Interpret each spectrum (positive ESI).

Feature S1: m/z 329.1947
- very strong (70-100%): 149.1303 [C11H17+]
- medium (10-30%): 93.0685 [C7H9+]	107.0838 [C8H11+]	150.1333
- weak (0-10%): 79.0530 [C6H7+]	83.0831	121.0998 [C9H13+]	167.1416	329.1945 [C17H29O6+ (precursor)]
Annotation: C17H29O6+; most likely C17H28O6 as [M+H]+. No structure assigned. Likely class: Carboxylic acids and derivatives. RT = 5.3 min

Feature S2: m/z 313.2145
- very strong (70-100%): 121.0622 [C8H9O+]	313.2144 [C21H29O2+ (precursor)]
- medium (10-30%): 147.0785 [C10H11O+]	161.0938 [C11H13O+]	161.1308 [C12H17+]	295.2049 [C21H27O+ (loss of H2O)]
- weak (0-10%): 85.0974	91.0519 [C7H7+]	105.0670	119.0801	122.0657	135.0774	149.1324 [C11H17+]	159.0830	163.1453 [C12H19+]	171.0083	173.0939 [C12H13O+]	187.1485 [C14H19+]
Annotation: C21H29O2+; most likely C21H28O2 as [M+H]+. No structure assigned. RT = 5.3 min.
Candidates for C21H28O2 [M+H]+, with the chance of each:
Delta(1)-progesterone, CC(=O)C1CCC2C3CCC4=CC(=O)C=CC4(C)C3CCC12C 48%
CCCC12CCC3C(CCC4=CC(=O)C=CC43C)C1CCC2=O 5%
18-hydroxypregna-1,4,20-trien-3-one, C=CC1CCC2C3CCC4=CC(=O)C=CC4(C)C3CCC12CO 5%
not listed 42%

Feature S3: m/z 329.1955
- very strong (70-100%): 149.1307 [C11H17+]
- medium (10-30%): 79.0514	93.0670	107.0827	150.1348
- weak (0-10%): 80.0577	81.0687 [C6H9+]	83.0829	95.0842	109.0978	121.0959	123.1096	150.1108	151.0217	186.2259	189.1631 [C14H21+]	209.1485	327.2193
Annotation: C17H29O6+; most likely C17H28O6 as [M+H]+. No structure assigned. A better scan would help confirm this. RT = 5.4 min

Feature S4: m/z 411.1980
- very strong (70-100%): 411.1975 [C19H32NaO8+ (precursor)]
- medium (10-30%): 121.0990	149.1285	351.1815	409.2155
- weak (0-10%): 79.0521	93.0679	95.0849 [C7H11+]	105.0698 [C8H9+]	119.0850 [C9H11+]	133.0647 [C9H9O+]	150.1328	155.0711	173.1306	201.1635 [C15H21+]	290.1808	353.1732	367.1734
Annotation: The ion is C19H32NaO8+. A better scan would help confirm this. RT = 5.4 min

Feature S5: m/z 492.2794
- very strong (70-100%): 175.1449 [C13H19+]	415.2303 [C21H35O8+ (loss of C2H7NO2)]	435.2365
- strong (30-70%): 133.0997 [C10H13+]	235.1646 [C15H23O2+]	353.2351	355.2090 [C19H31O6+]	413.2545 [C22H37O7+ (loss of CH5NO3)]
- medium (10-30%): 121.1020 [C9H13+]	131.0850 [C10H11+]	147.1133	159.1158 [C12H15+]	293.2115	295.2038 [C21H27O+]	345.2462	375.2175 [C22H31O5+]	416.2292	444.1433
Annotation: The ion is C23H42NO10+. A better scan would help confirm this. RT = 5.4 min

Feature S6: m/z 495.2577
- very strong (70-100%): 495.2570 [C24H40NaO9+ (precursor)]
- strong (30-70%): 325.2738 [C20H37O3+]
- medium (10-30%): 99.0793 [C6H11O+]	147.1127	175.1439	235.1664	375.2175 [C22H31O5+]	415.2310	435.2313 [C22H36NaO7+ (loss of C2H4O2)]	437.2123
- weak (0-10%): 91.0526	105.0676	119.0848 [C9H11+]	133.1009 [C10H13+]	155.0992	355.2109 [C19H31O6+]	377.1974	493.2430
Annotation: Ion formula probably C24H40NaO9+. A better scan would help confirm this. RT = 5.4 min

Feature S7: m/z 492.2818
- very strong (70-100%): 175.1463 [C13H19+]
- strong (30-70%): 215.1811	233.1875 [C16H25O+]	235.1651 [C15H23O2+]	293.2047	353.2308 [C20H33O5+]	375.2146 [C22H31O5+]	413.2533 [C22H37O7+ (loss of CH5NO3)]	415.2300 [C21H35O8+ (loss of C2H7NO2)]	435.2338
- medium (10-30%): 119.0833 [C9H11+]	133.0943	295.1896 [C17H27O4+]	355.2093 [C19H31O6+]	356.2170 [C22H30NO3+]	376.2181	426.1418	444.1600
Annotation: C23H42NO10+; most likely C23H38O10 as [M+NH4]+. No structure assigned. RT = 5.4 min

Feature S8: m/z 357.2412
- very strong (70-100%): 121.0634 [C8H9O+]
- strong (30-70%): 339.2313 [C23H31O2+ (loss of H2O)]
- medium (10-30%): 95.0833 [C7H11+]	119.0823	122.0656	135.0809 [C9H11O+]	147.0799 [C10H11O+]	161.0955 [C11H13O+]	163.1485 [C12H19+]	173.0924	223.1664 [C14H23O2+]	297.2165 [C21H29O+ (loss of C2H4O2)]	321.2146	332.1983	340.2359
- weak (0-10%): 133.0648 [C9H9O+]	235.1668 [C15H23O2+]	277.2285
Annotation: Ion formula probably C23H33O3+. RT = 5.4 min

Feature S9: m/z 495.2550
- very strong (70-100%): 325.2715	495.2560 [C24H40NaO9+ (precursor)]
- medium (10-30%): 175.1463 [C13H19+]	326.2782	375.2098	435.2320 [C22H36NaO7+ (loss of C2H4O2)]	493.2392
- weak (0-10%): 95.0836	119.0863 [C9H11+]	121.0984	159.1156 [C12H15+]	215.1814	235.1662	255.1661	317.1638	325.2221 [C15H33O7+]	355.2133	437.2188
Annotation: Ion formula probably C24H40NaO9+. A better scan would help confirm this. RT = 5.4 min

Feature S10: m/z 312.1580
- very strong (70-100%): 227.0679 [C14H11O3+ (loss of C5H11N)]	312.1585 [C19H22NO3+ (precursor)]
- strong (30-70%): 112.0732 [C6H10NO+]	141.0694 [C11H9+]	169.0629 [C12H9O+]
- medium (10-30%): 91.0515	149.0589 [C9H9O2+]	161.0585 [C10H9O2+]	197.0579 [C13H9O2+]	199.0744 [C13H11O2+]	228.0742
- weak (0-10%): 105.0331 [C7H5O+]	115.0501	131.0468 [C9H7O+]	164.1058 [C10H14NO+]	170.0707	187.0747 [C12H11O2+]	198.0613
Annotation: [M+H]+ of C19H21NO3; best candidate, uncertain: Piperettine, O=C(C=CC=CC=Cc1ccc2c(c1)OCO2)N1CCCCC1. RT = 5.5 min.
Candidates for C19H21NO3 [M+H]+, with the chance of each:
Piperettine, O=C(C=CC=CC=Cc1ccc2c(c1)OCO2)N1CCCCC1 68%
not listed 32%

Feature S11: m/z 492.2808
- very strong (70-100%): 175.1464 [C13H19+]
- strong (30-70%): 415.2314 [C21H35O8+ (loss of C2H7NO2)]
- medium (10-30%): 119.0839 [C9H11+]	133.1000 [C10H13+]	147.1160 [C11H15+]	176.1501	416.2311
- weak (0-10%): 151.1142	153.0383	233.1882 [C16H25O+]	235.1667 [C15H23O2+]	293.2129	295.1812	325.2753	353.2375	355.2072 [C19H31O6+]	444.1577	492.2835
Annotation: C23H42NO10+; most likely C23H38O10 as [M+NH4]+. No structure assigned. RT = 5.5 min.
Candidates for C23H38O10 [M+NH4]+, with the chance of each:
(4,6,7,9-tetraacetyloxy-5-propyldecan-2-yl) acetate, CCCC(C(CC(C)OC(C)=O)OC(C)=O)C(OC(C)=O)C(CC(C)OC(C)=O)OC(C)=O 9%
CCCC(CC(CC(CC(CC(C)OC(C)=O)OC(C)=O)OC(C)=O)OC(C)=O)OC(C)=O (in silico) 5%
not listed 86%

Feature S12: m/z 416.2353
- very strong (70-100%): 175.1460 [C13H19+]
- medium (10-30%): 119.0833 [C9H11+]	176.1491
- weak (0-10%): 91.0530 [C7H7+]	93.0675	95.0855	105.0684 [C8H9+]	117.0689	120.0863	133.0995 [C10H13+]	147.1150 [C11H15+]
Annotation: [M+H]+ of C23H33N3O2S; best candidate, uncertain: Cc1cc(C(C)(C)C)cc(C)c1CN1CCN(c2ccc(S(N)(=O)=O)cc2)CC1. RT = 5.5 min.
Candidates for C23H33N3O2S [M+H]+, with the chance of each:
Cc1cc(C(C)(C)C)cc(C)c1CN1CCN(c2ccc(S(N)(=O)=O)cc2)CC1 52%
not listed 48%

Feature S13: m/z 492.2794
- very strong (70-100%): 175.1460 [C13H19+]
- medium (10-30%): 119.0842 [C9H11+]	176.1495	415.2301 [C21H35O8+ (loss of C2H7NO2)]
- weak (0-10%): 91.0532	107.0835	121.0989	133.0989 [C10H13+]	147.1183	193.1573	233.1820	235.1687	295.1892	325.2741	355.2157	375.2140 [C22H31O5+]	416.2403	435.2279
Annotation: C23H42NO10+; most likely C23H38O10 as [M+NH4]+. No structure assigned. RT = 5.5 min.
Candidates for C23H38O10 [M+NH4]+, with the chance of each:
(4,6,7,9-tetraacetyloxy-5-propyldecan-2-yl) acetate, CCCC(C(CC(C)OC(C)=O)OC(C)=O)C(OC(C)=O)C(CC(C)OC(C)=O)OC(C)=O 9%
CCCC(CC(CC(CC(CC(C)OC(C)=O)OC(C)=O)OC(C)=O)OC(C)=O)OC(C)=O (in silico) 5%
not listed 86%

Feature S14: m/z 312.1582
- very strong (70-100%): 227.0689 [C14H11O3+ (loss of C5H11N)]	312.1598 [C19H22NO3+ (precursor)]
- strong (30-70%): 141.0695 [C11H9+]	169.0621 [C12H9O+]	197.0548
- medium (10-30%): 112.0734 [C6H10NO+]	159.0416 [C10H7O2+]	199.0742 [C13H11O2+]	228.0760
- weak (0-10%): 91.0529 [C7H7+]	92.0561	131.0462	159.0113	164.1054 [C10H14NO+]	187.0773	198.0595	200.0778	293.2062
Annotation: [M+H]+ of C19H21NO3; best candidate, uncertain: Piperettine, O=C(C=CC=CC=Cc1ccc2c(c1)OCO2)N1CCCCC1. Likely class: Benzodioxoles. RT = 5.5 min.
Candidates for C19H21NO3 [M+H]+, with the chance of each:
Piperettine, O=C(C=CC=CC=Cc1ccc2c(c1)OCO2)N1CCCCC1 69%
not listed 31%

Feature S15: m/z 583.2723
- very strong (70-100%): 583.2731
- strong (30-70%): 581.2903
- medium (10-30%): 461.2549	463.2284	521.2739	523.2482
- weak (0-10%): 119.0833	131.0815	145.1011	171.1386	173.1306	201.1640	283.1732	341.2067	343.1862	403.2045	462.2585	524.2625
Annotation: Ion formula probably C27H44NaO12+. A better scan would help confirm this. RT = 5.6 min

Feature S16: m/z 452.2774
- very strong (70-100%): 311.2545 [C19H35O3+]	452.2733 [C21H43NO7P+ (precursor)]
- medium (10-30%): 135.1233	161.1332	173.0188 [C3H10O6P+]	197.1485	229.0511	273.1811 [C18H25O2+]	280.2654	294.9020	312.2627	381.2444	391.2145	420.1998	430.2008	435.2657	435.3229	436.2897
Annotation: Tentatively the lipid LPE 16:1 (C21H42NO7P, [M+H]+). RT = 5.6 min

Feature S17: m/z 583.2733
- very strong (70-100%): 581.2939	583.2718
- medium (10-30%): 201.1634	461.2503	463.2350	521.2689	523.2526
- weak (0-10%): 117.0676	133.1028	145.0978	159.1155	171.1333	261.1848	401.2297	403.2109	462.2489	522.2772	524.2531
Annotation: Ion formula probably C27H44NaO12+. A better scan would help confirm this. RT = 5.6 min

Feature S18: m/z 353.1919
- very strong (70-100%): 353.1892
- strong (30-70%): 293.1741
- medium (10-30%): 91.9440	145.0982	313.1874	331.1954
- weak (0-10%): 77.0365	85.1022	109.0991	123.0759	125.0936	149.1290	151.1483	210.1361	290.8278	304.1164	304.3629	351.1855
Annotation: Ion formula probably C17H30NaO6+. A better scan would help confirm this. RT = 5.6 min

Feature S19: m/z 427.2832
- very strong (70-100%): 409.2725 [C27H37O3+ (loss of H2O)]
- strong (30-70%): 121.0636 [C8H9O+]
- medium (10-30%): 135.1154 [C10H15+]	147.0794 [C10H11O+]	369.2458	373.2546	391.2644 [C27H35O2+ (loss of 2 H2O)]	410.2758	427.2852 [C27H39O4+ (precursor)]
- weak (0-10%): 109.0985 [C8H13+]	171.0789 [C12H11O+]	173.0962 [C12H13O+]	225.1237 [C16H17O+]	239.1450	363.2692 [C26H35O+ (loss of CH2O2 + H2O)]	381.2733 [C26H37O2+ (loss of CH2O2)]	392.2599	411.2805
Annotation: The ion is C27H39O4+. A better scan would help confirm this. RT = 5.6 min.
Candidates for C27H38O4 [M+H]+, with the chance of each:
CC(CCCC(C)C1C(=O)CC2C3CCC4=CC(=O)C=CC4(C)C3CCC21C)C(=O)O 14%
CC1CCC(C(C)C2CCC3C4C(O)CC5=CC(=O)C=CC5(C)C4CCC23C)OC1=O (in silico) 3%
not listed 83%

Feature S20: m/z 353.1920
- very strong (70-100%): 353.1917 [C17H30NaO6+ (precursor)]
- medium (10-30%): 293.1708 [C15H26NaO4+ (loss of C2H4O2)]	351.2173
- weak (0-10%): 95.0836	121.0624	147.0810 [C10H11O+]	151.1482 [C11H19+]	157.0973	159.0779	161.0914 [C9H14NaO+]	173.0929	173.1320 [C13H17+]	199.1084 [C14H15O+]	223.1135 [C9H19O6+]	293.2057	294.1724	331.1914	333.2226
Annotation: The ion is C17H30NaO6+. A better scan would help confirm this. RT = 5.6 min

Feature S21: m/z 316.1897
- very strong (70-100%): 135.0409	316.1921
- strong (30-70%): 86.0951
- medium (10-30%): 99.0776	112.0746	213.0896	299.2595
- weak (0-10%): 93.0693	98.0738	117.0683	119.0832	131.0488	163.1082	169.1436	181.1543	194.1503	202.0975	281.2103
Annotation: Low-mass fragments fit 86.0951 C5H12N+. RT = 5.6 min

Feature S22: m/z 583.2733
- very strong (70-100%): 199.1676 [C12H23O2+]
- strong (30-70%): 583.2725 [C27H44NaO12+ (precursor)]
- medium (10-30%): 201.1616	523.2496	569.3912
- weak (0-10%): 89.0576	133.0842 [C6H13O3+]	145.1009	155.1405	200.1709	403.2087	463.2289	521.2725	581.2972
Annotation: Ion formula probably C27H44NaO12+. RT = 5.7 min

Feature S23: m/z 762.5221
- very strong (70-100%): 199.1676 [C12H23O2+ from *CCOC(=O)CCCCCCCCC]
- strong (30-70%): 762.5227 [C36H76NO15+ (precursor)]
- medium (10-30%): 200.1712
- weak (0-10%): 89.0581 [C4H9O2+ from *CCOCCO]	133.0835 [C6H13O3+ from *CCOCCOCCO]	177.1095	745.5015	746.4887
Annotation: Likely CCCCCCCCCC(=O)OCCOCCOCCOCCOCCOCCOCCOCCOCCOCCOCCOCCOCCO (C36H72O15, [M+NH4]+). RT = 5.7 min.
Candidates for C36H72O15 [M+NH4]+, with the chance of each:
CCCCCCCCCC(=O)OCCOCCOCCOCCOCCOCCOCCOCCOCCOCCOCCOCCOCCO 73%
not listed 27%

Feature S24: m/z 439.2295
- very strong (70-100%): 439.2292 [C21H36NaO8+ (precursor)]
- medium (10-30%): 173.1297	199.1458	379.2102
- weak (0-10%): 159.1154 [C12H15+]	175.1475 [C13H19+]	177.1626 [C13H21+]	201.1628 [C15H21+]	225.1610	243.1725 [C15H24NaO+]	267.1705 [C19H23O+]	285.1820	303.1931	304.1948	319.1847	377.2352	380.2138	437.2521
Annotation: Ion formula probably C21H36NaO8+. A better scan would help confirm this. RT = 5.8 min

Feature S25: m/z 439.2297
- very strong (70-100%): 439.2289 [C21H36NaO8+ (precursor)]
- medium (10-30%): 379.2065 [C19H32NaO6+ (loss of C2H4O2)]
- weak (0-10%): 95.0853 [C7H11+]	107.0808	121.0991	135.1140	159.1151 [C12H15+]	173.1299	177.1600	199.1469 [C15H19+]	225.1597	243.1702 [C15H24NaO+]	285.1817	303.1931	304.1955	319.1873	380.2116	437.2497
Annotation: Ion formula probably C21H36NaO8+. A better scan would help confirm this. RT = 5.8 min

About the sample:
Organism: Homo sapiens
MS platform: maXis
Study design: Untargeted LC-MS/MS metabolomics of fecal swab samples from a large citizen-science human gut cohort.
Clinical group: unhealthy (not otherwise specified)
Extract: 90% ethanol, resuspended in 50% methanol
Material: feces
Study: AmericanGut3K dataset
